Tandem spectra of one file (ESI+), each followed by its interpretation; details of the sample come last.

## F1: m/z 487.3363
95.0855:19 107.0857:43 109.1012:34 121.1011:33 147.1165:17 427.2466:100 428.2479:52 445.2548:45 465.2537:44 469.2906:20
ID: Fragments with one fitting formula: 147.1165 C11H15+, 121.1011 C9H13+, 109.1012 C8H13+, 107.0857 C8H11+, 95.0855 C7H11+. No confident formula. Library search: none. Elutes at 290 s.

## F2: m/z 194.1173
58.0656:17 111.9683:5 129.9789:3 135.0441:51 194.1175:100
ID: [M]+ of C11H16NO2; best candidate, uncertain: (4-carboxyphenyl)methyl-trimethylazanium, C[N+](C)(C)Cc1ccc(C(=O)O)cc1. Elutes at 299 s.
Peaks: m/z 58.0656 C3H8N+; m/z 135.0441 C8H7O2+ (C3H9N lost); m/z 194.1175 C11H16NO2+ (precursor)
Possible structures for C11H16NO2 [M]+ (probability): 0.57 (4-carboxyphenyl)methyl-trimethylazanium, C[N+](C)(C)Cc1ccc(C(=O)O)cc1; 0.06 (3-carboxyphenyl)methyl-trimethylazanium, C[N+](C)(C)Cc1cccc(C(=O)O)c1; 0.37 not listed

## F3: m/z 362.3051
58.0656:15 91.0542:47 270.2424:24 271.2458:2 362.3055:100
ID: Likely C[N+](C)(CCCCCCCCCCCCCC(=O)O)Cc1ccccc1 or a close isomer (C23H40NO2, [M]+). Class: Benzene and substituted derivatives. Elutes at 299 s.
Peaks: m/z 58.0656 C3H8N+; m/z 91.0542 C7H7+; m/z 270.2424 C16H32NO2+ (C7H8 lost); m/z 362.3055 C23H40NO2+ (precursor)
Possible structures for C23H40NO2 [M]+ (probability): 0.77 C[N+](C)(CCCCCCCCCCCCCC(=O)O)Cc1ccccc1; 0.23 not listed

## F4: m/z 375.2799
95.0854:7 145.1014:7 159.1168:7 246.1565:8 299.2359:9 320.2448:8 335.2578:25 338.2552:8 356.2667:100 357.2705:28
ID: Fragments with one fitting formula: 159.1168 C12H15+, 145.1014 C11H13+, 95.0854 C7H11+. No confident formula. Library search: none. Elutes at 296 s.

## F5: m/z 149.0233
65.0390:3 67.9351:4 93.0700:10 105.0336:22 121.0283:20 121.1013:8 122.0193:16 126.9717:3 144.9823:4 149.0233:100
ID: The ion is C8H5O3+. Elutes at 293 s.

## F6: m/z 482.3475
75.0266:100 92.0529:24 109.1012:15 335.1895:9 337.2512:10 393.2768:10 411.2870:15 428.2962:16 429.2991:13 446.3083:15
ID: The ion is C27H48NO6+. This scan alone may not settle the call. Much of the strong signal is not assigned to this ion. Elutes at 292 s.

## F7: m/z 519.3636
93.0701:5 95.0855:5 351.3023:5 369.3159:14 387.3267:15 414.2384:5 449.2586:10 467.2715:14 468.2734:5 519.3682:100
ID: Fragments with one fitting formula: 95.0855 C7H11+, 93.0701 C7H9+. No confident formula. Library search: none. Elutes at 299 s.

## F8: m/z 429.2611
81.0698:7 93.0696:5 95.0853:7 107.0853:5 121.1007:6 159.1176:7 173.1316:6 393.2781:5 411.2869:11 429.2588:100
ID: C24H38NaO5+; most likely C24H38O5 as [M+Na]+. No structure assigned. Elutes at 302 s.
Peaks: m/z 81.0698 C6H9+; m/z 93.0696 C7H9+; m/z 95.0853 C7H11+; m/z 107.0853 C8H11+; m/z 121.1007 C9H13+; m/z 159.1176 C12H15+; m/z 173.1316 C13H17+; m/z 429.2588 C24H38NaO5+ (precursor)

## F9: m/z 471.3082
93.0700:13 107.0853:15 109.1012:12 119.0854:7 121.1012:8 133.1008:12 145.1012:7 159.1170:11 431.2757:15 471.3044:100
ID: Fragments with one fitting formula: 159.1170 C12H15+, 145.1012 C11H13+, 133.1008 C10H13+, 121.1012 C9H13+, 119.0854 C9H11+, 109.1012 C8H13+, 107.0853 C8H11+, 93.0700 C7H9+. Formula candidates: C22H48O8P+, score 0.50; C24H43N2O7+, score 0.15. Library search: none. Elutes at 299 s.

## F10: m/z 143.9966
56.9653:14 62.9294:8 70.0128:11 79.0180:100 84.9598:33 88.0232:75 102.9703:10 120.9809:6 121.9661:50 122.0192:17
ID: Fragments with one fitting formula: 79.0180 C5H3O+. No confident formula. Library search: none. Elutes at 298 s.

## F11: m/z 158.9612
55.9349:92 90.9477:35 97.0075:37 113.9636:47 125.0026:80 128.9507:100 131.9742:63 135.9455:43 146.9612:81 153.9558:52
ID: Likely inorganic or metal-containing ion. Elutes at 291 s.

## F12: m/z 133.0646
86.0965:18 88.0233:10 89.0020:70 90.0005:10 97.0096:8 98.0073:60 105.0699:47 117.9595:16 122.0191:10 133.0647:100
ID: Neutral losses: CO to 105.0699. Fragments with one fitting formula: 105.0699 C8H9+, 86.0965 C5H12N+. Often a marker: 86.0965 (leucine or isoleucine immonium); isomers are possible. No confident formula. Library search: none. Elutes at 291 s.

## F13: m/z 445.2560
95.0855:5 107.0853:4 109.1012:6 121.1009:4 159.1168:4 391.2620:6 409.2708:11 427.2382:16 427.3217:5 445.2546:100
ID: Ion formula probably C24H38NaO6+. This scan alone may not settle the call. Elutes at 291 s.
Peaks: m/z 95.0855 C7H11+; m/z 107.0853 C8H11+; m/z 109.1012 C8H13+; m/z 121.1009 C9H13+; m/z 159.1168 C12H15+; m/z 445.2546 C24H38NaO6+ (precursor)

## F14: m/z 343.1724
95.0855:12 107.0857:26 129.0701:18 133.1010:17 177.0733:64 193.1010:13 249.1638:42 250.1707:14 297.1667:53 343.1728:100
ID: Ion formula probably C21H27O2S+. Elutes at 290 s.
Peaks: m/z 95.0855 C7H11+; m/z 107.0857 C8H11+; m/z 129.0701 C10H9+; m/z 133.1010 C10H13+; m/z 177.0733 C11H13S+; m/z 193.1010 C15H13+; m/z 249.1638 C19H21+ (C2H6O2S lost); m/z 250.1707 C19H22+•; m/z 297.1667 C20H25S+ (CH2O2 lost); m/z 343.1728 C21H27O2S+ (precursor)

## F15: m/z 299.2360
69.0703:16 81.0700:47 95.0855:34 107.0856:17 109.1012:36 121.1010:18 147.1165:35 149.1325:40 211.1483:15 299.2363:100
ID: The ion is C21H31O+. This scan alone may not settle the call. Elutes at 298 s.
Peaks: m/z 69.0703 C5H9+; m/z 81.0700 C6H9+; m/z 95.0855 C7H11+; m/z 107.0856 C8H11+; m/z 109.1012 C8H13+; m/z 121.1010 C9H13+; m/z 147.1165 C11H15+; m/z 149.1325 C11H17+; m/z 211.1483 C16H19+ (C5H12O lost); m/z 299.2363 C21H31O+ (precursor)
Possible structures (probability): 0.25 5beta-pregnan-3,20-dione, CC(=O)C1CCC2C3CCC4CC(=O)CCC4(C)C3CCC12C as [M+H-H2O]+; 0.05 C=CC1CCC2(C)C(=CCC3C4CCC(=O)C4(C)CCC32)C1 as [M+H]+; 0.70 not listed

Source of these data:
Organism or sample type: Rattus norvegicus
Acquired on: maXis
Preparation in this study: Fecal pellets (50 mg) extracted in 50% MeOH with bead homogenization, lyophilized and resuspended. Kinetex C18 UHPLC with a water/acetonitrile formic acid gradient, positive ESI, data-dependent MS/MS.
Method: C18 reverse-phase LC-MS/MS, positive polarity
Material: feces
Title: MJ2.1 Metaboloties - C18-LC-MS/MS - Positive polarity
